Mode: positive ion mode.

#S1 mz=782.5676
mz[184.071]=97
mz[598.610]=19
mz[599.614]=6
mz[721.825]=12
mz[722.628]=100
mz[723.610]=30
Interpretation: Ion formula C44H81NO8P+; adduct and structure open. A better scan would help confirm this. Much of the strong signal is not assigned to this ion. Observed at 19.2 min.

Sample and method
Organism or sample type: Homo sapiens
Mass spectrometer: LTQ Orbitrap Velos
Treatment: mock infection (no virus)
Extract: chloroform/methanol lipid phase (MPLEx)
Method: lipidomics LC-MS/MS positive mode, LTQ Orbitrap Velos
Time: 48 h
Material: hepatocarcinoma cell line cells
Project: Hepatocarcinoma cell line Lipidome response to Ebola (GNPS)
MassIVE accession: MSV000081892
